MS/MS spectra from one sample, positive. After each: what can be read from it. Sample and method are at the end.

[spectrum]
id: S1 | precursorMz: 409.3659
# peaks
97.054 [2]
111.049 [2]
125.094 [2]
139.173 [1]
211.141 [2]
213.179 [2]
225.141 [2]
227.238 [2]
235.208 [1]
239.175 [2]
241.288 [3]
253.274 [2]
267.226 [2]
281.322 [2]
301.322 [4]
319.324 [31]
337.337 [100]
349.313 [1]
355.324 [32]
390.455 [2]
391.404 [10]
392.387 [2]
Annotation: The ion is C26H49O3+. A better scan would help confirm this. Much of the strong signal is not assigned to this ion. Retention time: 1765 s.

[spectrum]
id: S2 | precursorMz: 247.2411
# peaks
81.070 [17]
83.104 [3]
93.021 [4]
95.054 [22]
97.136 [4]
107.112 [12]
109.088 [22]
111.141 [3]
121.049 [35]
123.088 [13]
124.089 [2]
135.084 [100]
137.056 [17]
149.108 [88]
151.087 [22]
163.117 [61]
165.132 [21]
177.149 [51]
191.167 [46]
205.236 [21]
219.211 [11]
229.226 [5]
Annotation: The ion is C18H31+. A better scan would help confirm this. Much of the strong signal is not assigned to this ion. Retention time: 1764 s.

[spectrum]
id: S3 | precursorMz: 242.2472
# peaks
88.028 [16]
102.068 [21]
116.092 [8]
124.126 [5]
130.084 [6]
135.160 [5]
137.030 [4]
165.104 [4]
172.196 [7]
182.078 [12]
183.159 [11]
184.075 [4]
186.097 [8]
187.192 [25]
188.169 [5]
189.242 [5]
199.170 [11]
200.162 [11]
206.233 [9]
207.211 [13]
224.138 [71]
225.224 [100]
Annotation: Tentative composition C15H32NO+. Much of the strong signal is not assigned to this ion. Retention time: 1767 s.

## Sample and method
Organism: Homo sapiens
MS platform: LTQ Orbitrap Velos
Preparation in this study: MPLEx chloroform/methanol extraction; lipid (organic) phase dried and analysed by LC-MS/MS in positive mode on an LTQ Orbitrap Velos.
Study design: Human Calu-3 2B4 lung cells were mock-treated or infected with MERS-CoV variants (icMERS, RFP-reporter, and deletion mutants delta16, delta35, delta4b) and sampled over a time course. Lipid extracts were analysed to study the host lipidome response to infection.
This injection: time: 18 hours; material: Calu-3 2B4 cells; treatment: MERS-CoV expressing RFP infection; method: lipidomics, positive mode
Project: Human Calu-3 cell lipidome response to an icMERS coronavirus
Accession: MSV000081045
